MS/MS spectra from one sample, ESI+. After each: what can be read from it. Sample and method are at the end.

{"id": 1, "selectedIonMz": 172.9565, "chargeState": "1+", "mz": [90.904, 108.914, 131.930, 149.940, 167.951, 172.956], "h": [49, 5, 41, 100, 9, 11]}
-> Likely inorganic or metal-containing ion. It comes off at 572 s.

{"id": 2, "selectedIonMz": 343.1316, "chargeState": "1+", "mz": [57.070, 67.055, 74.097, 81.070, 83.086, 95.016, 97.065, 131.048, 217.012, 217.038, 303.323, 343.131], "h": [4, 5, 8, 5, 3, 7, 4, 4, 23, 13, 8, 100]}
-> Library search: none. No confident formula. By mass alone: 97.065 C6H9O+, 83.086 C6H11+, 81.070 C6H9+, 74.097 C4H12N+, 67.055 C5H7+, 57.070 C4H9+. It comes off at 572 s.

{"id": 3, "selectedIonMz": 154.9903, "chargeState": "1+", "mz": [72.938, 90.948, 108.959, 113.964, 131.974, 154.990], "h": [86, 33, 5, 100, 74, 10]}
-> Likely inorganic or metal-containing ion. It comes off at 573 s.

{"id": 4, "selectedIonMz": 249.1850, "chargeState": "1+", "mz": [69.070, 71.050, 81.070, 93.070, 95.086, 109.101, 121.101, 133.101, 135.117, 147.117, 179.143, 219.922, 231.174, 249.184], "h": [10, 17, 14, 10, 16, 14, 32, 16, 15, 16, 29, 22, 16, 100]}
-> Ion C16H25O2+, likely [M+H]+ of C16H24O2; structure open. It comes off at 573 s.
Annotated peaks: m/z 249.184 precursor; m/z 179.143 C12H19O+ (C4H6O lost); m/z 147.117 C11H15+; m/z 135.117 C10H15+; m/z 133.101 C10H13+; m/z 121.101 C9H13+; m/z 109.101 C8H13+; m/z 95.086 C7H11+; m/z 93.070 C7H9+; m/z 81.070 C6H9+; m/z 71.050 C4H7O+; m/z 69.070 C5H9+

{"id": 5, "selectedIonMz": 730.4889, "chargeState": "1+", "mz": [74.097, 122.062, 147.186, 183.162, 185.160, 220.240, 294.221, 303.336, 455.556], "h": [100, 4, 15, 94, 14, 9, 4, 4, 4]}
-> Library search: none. Ranked ion formulas (unconfirmed): C42H68NO9+ (score 0.44, explains 51%). By mass alone: 74.097 C4H12N+. It comes off at 574 s.

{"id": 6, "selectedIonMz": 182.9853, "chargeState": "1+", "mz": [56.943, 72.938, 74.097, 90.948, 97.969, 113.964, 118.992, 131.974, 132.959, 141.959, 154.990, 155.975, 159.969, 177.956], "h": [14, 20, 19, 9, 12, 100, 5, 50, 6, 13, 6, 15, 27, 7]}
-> Likely inorganic or metal-containing ion. It comes off at 574 s.

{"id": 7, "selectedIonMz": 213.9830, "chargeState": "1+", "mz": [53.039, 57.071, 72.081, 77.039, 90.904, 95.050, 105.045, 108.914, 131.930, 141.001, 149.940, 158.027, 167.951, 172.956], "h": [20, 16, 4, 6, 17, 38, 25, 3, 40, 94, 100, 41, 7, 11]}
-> Likely inorganic or metal-containing ion. This scan alone may not settle the call. It comes off at 575 s.

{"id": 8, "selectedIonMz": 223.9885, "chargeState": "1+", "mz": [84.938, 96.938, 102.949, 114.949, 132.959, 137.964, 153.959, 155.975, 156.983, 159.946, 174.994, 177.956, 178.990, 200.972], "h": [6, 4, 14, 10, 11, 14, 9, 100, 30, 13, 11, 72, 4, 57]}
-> Likely inorganic or metal-containing ion. It comes off at 577 s.

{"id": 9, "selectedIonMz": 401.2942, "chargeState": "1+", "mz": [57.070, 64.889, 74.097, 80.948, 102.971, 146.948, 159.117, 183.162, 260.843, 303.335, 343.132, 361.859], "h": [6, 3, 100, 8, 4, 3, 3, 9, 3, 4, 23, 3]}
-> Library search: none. No confident formula. By mass alone: 74.097 C4H12N+, 57.070 C4H9+. It comes off at 577 s.

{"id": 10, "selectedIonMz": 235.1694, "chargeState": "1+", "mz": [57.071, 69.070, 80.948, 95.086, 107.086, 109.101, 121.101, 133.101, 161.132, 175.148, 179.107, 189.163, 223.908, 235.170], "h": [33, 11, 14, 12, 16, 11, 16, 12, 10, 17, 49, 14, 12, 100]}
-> Ion C15H23O2+, likely [M+H]+ of C15H22O2; structure open. It comes off at 578 s.
Annotated peaks: m/z 235.170 precursor; m/z 179.107 C11H15O2+ (C4H8 lost); m/z 175.148 C13H19+ (C2H4O2 lost); m/z 161.132 C12H17+ (C3H6O2 lost); m/z 133.101 C10H13+; m/z 121.101 C9H13+; m/z 109.101 C8H13+; m/z 107.086 C8H11+; m/z 95.086 C7H11+; m/z 69.070 C5H9+; m/z 57.071 C4H9+
Possible structures for C15H22O2 [M+H]+ (probability): 3,5-Ditert-butyl-4-hydroxybenzaldehyde, CC(C)(C)c1cc(C=O)cc(C(C)(C)C)c1O, p=11%; CC1=C(C#CC(C)(C)C)C(C)(C)CC(O)C1=O, p=4%; 3,7,11-trimethyldodeca-2,4,6,10-tetraenoic acid, CC(C)=CCCC(C)=CC=CC(C)=CC(=O)O, p=3%; none of these, p=82%

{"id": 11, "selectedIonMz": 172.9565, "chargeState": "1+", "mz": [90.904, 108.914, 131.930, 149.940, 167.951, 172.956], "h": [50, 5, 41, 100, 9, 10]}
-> Likely inorganic or metal-containing ion. It comes off at 578 s.

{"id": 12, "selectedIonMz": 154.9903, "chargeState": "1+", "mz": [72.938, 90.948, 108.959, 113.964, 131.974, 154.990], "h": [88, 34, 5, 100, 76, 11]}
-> Likely inorganic or metal-containing ion. It comes off at 578 s.

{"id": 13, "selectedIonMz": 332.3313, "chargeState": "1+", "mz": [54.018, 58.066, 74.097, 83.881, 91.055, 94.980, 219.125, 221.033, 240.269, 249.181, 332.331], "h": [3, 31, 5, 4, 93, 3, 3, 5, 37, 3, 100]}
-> [M]+ of C23H42N; probably Benzyl-dimethyl-tetradecylammonium, CCCCCCCCCCCCCC[N+](C)(C)Cc1ccccc1 or a near isomer. It comes off at 579 s.
Annotated peaks: m/z 332.331 precursor; m/z 240.269 C16H34N+ (C7H8 lost); m/z 91.055 C7H7+; m/z 74.097 C4H12N+; m/z 58.066 C3H8N+
Possible structures for C23H42N [M]+ (probability): Benzyl-dimethyl-tetradecylammonium, CCCCCCCCCCCCCC[N+](C)(C)Cc1ccccc1, p=79%; none of these, p=21%

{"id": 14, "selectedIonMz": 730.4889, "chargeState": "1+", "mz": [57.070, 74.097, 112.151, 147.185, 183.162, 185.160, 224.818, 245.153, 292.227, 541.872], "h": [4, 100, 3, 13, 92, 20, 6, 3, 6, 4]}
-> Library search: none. Ranked ion formulas (unconfirmed): C42H68NO9+ (score 0.51, explains 60%). If right, neutral C42H67NO9, [M+H]+. Assuming C42H68NO9+: assigned ions: 292.227 C18H30NO2+, 74.097 C4H12N+. It comes off at 580 s.

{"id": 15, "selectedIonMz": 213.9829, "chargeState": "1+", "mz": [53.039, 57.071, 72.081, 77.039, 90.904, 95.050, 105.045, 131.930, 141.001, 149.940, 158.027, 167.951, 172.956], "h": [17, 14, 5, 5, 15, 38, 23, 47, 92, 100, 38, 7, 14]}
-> Likely inorganic or metal-containing ion. This scan alone may not settle the call. It comes off at 581 s.

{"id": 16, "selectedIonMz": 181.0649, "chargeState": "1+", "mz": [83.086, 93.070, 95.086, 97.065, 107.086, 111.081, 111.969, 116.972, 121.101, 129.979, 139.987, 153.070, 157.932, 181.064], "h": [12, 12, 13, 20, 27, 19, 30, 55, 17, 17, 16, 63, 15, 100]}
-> Ion formula C13H9O+; adduct and structure open. It comes off at 583 s.

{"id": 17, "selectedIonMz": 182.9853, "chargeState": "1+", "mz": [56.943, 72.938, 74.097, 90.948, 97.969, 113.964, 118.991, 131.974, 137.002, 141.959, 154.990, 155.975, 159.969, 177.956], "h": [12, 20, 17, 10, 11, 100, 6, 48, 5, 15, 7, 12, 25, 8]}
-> Likely inorganic or metal-containing ion. It comes off at 583 s.

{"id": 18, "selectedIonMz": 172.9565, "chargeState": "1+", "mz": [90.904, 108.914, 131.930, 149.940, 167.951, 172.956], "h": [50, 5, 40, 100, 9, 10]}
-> Likely inorganic or metal-containing ion. It comes off at 584 s.

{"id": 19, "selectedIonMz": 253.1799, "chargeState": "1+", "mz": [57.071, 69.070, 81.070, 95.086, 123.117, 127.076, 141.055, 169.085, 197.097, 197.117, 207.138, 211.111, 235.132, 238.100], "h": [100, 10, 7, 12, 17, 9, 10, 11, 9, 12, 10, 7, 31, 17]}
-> Ion C15H25O3+, likely [M+H]+ of C15H24O3; structure open. It comes off at 584 s.
Annotated peaks: m/z 207.138 C13H19O2+ (C2H6O lost); m/z 197.117 C11H17O3+ (C4H8 lost); m/z 169.085 C9H13O3+ (C6H12 lost); m/z 141.055 C7H9O3+; m/z 127.076 C7H11O2+; m/z 123.117 C9H15+; m/z 95.086 C7H11+; m/z 81.070 C6H9+; m/z 69.070 C5H9+; m/z 57.071 C4H9+

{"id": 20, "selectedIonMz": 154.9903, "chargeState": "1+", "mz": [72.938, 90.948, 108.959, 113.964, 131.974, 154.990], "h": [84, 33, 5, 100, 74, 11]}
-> Likely inorganic or metal-containing ion. It comes off at 586 s.

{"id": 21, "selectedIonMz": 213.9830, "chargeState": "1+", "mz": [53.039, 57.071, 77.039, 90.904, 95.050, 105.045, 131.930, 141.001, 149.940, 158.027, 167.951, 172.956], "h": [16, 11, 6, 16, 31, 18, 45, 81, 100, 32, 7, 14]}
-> Likely inorganic or metal-containing ion. This scan alone may not settle the call. It comes off at 586 s.

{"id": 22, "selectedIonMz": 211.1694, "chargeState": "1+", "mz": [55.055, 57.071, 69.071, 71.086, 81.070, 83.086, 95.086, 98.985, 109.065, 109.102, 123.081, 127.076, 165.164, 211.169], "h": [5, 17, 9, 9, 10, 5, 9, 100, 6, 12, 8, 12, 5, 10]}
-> Ion C13H23O2+, likely [M+H]+ of C13H22O2; structure open. Much of the strong signal is not assigned to this ion. It comes off at 587 s.

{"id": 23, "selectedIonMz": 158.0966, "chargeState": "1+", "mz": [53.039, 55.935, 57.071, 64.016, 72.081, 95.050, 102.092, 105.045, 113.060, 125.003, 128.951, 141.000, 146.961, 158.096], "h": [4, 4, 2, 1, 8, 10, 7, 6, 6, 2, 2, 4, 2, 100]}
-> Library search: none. No confident formula. It comes off at 588 s.

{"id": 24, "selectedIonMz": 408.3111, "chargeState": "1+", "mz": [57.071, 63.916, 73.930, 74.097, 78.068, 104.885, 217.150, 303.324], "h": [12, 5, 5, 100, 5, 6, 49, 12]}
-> Ion formula probably C24H42NO4+. This scan alone may not settle the call. It comes off at 589 s.
Annotated peaks: m/z 74.097 C4H12N+; m/z 57.071 C4H9+

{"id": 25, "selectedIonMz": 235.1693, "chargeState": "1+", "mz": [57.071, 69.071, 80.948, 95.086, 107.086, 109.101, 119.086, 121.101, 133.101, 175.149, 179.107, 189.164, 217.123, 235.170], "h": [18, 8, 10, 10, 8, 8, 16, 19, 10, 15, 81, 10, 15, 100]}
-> Ion C15H23O2+, likely [M+H]+ of C15H22O2; structure open. It comes off at 589 s.
Annotated peaks: m/z 235.170 precursor; m/z 189.164 C14H21+ (CH2O2 lost); m/z 179.107 C11H15O2+ (C4H8 lost); m/z 175.149 C13H19+ (C2H4O2 lost); m/z 133.101 C10H13+; m/z 121.101 C9H13+; m/z 119.086 C9H11+; m/z 109.101 C8H13+; m/z 107.086 C8H11+; m/z 95.086 C7H11+; m/z 69.071 C5H9+; m/z 57.071 C4H9+
Possible structures for C15H22O2 [M+H]+ (probability): 3,5-Ditert-butyl-4-hydroxybenzaldehyde, CC(C)(C)c1cc(C=O)cc(C(C)(C)C)c1O, p=16%; none of these, p=84%

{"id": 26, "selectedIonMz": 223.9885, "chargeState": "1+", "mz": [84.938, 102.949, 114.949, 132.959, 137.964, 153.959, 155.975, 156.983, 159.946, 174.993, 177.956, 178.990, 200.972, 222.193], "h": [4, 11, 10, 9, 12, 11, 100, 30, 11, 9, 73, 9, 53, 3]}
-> Likely inorganic or metal-containing ion. It comes off at 589 s.

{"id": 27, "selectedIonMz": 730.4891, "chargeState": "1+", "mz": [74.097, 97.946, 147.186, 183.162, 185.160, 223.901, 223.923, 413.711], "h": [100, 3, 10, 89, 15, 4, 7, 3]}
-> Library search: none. Ranked ion formulas (unconfirmed): C42H68NO9+ (score 0.50, explains 56%). If right, neutral C42H67NO9, [M+H]+. By mass alone: 74.097 C4H12N+. It comes off at 591 s.

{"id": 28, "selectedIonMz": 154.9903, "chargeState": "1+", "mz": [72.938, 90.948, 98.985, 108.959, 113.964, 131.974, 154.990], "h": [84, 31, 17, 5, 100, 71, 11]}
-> Likely inorganic or metal-containing ion. It comes off at 591 s.

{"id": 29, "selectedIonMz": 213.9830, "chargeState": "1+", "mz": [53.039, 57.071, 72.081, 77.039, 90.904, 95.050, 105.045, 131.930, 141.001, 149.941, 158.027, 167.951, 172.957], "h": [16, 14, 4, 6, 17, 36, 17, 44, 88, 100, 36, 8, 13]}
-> Likely inorganic or metal-containing ion. This scan alone may not settle the call. It comes off at 592 s.

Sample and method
Source given for the study: environmental samples
MS platform: Q Exactive
Setting: shipboard incubation experiment
Material: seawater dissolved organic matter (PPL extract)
Method: LC-MS/MS positive mode, Q Exactive
Data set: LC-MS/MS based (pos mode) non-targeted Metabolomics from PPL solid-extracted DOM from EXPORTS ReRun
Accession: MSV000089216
